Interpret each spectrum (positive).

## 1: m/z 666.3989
(57.0700, 7) (C4H9+)
(67.0541, 5) (C5H7+)
(69.0698, 4)
(71.0855, 5) (C5H11+)
(79.0542, 4)
(81.0334, 27) (C5H5O+)
(81.0697, 5) (C6H9+)
(83.0854, 4) (C6H11+)
(85.1010, 3)
(86.0963, 5) (C5H12N+)
(95.0854, 6) (C7H11+)
(109.1011, 5) (C8H13+)
(123.1165, 2)
(124.9998, 2)
(135.0802, 6) (C9H11O+)
(137.0592, 6) (C8H9O2+)
(163.0750, 5) (C10H11O2+)
(184.0729, 26) (C5H15NO4P+)
(313.2735, 4)
(475.3407, 100) (C29H47O5+)
(476.3453, 4)
(616.3610, 23) (C31H55NO9P+ (CH6O2 lost))
-> Tentative composition C32H61NO11P+. This spectrum alone may not be enough to confirm it. It comes off at 5.6 min. CE 32.

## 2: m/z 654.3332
(57.0694, 14) (C4H9+)
(83.0490, 14) (C5H7O+)
(91.0541, 2)
(105.0697, 1)
(109.1008, 2)
(141.0691, 2)
(147.1166, 14) (C11H15+)
(151.0152, 2)
(159.0802, 2)
(163.0153, 2)
(175.0151, 2)
(184.0730, 3)
(227.0464, 2)
(239.0465, 4)
(337.0232, 28) (C11H15O8P2+)
(393.0858, 9) (C15H23O8P2+)
(469.1176, 5) (C21H27O8P2+)
(525.1792, 26) (C25H35O8P2+)
(581.2422, 72) (C29H43O8P2+ (C4H11N lost))
(582.2466, 3)
(637.3057, 100) (C33H51O8P2+ (NH3 lost))
(638.3095, 4)
-> Tentatively CC(C)(C)c1ccc(OP2(=O)OCC3(CO2)COP(=O)(Oc2ccc(C(C)(C)C)cc2C(C)(C)C)OC3)c(C(C)(C)C)c1 (C33H50O8P2, [M+NH4]+). Class: Organic phosphoric acids and derivatives. It comes off at 5.7 min. CE 32.
Possible structures for C33H50O8P2 [M+NH4]+ (probability): CC(C)(C)c1ccc(OP2(=O)OCC3(CO2)COP(=O)(Oc2ccc(C(C)(C)C)cc2C(C)(C)C)OC3)c(C(C)(C)C)c1: 65% | none of these: 35%

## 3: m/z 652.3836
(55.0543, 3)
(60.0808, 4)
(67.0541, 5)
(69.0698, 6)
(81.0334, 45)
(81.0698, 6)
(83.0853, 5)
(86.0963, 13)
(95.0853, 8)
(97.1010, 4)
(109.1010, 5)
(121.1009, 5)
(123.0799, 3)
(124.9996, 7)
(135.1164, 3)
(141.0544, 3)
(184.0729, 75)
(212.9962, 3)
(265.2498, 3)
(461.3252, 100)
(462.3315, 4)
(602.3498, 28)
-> Fragments with one fitting formula: 109.1010 C8H13+, 95.0853 C7H11+, 86.0963 C5H12N+, 81.0698 C6H9+, 69.0698 C5H9+, 67.0541 C5H7+. Tentative formulas, best first: C31H59NO11P+ (100% of fragment height); C38H54NO8+ (93% of fragment height). It comes off at 5.6 min. CE 32.

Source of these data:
Source: Mus musculus
Instrument: Thermo Q Exactive HF hybrid Orbitrap
Material: liver
Medium: standard chow diet
Dataset: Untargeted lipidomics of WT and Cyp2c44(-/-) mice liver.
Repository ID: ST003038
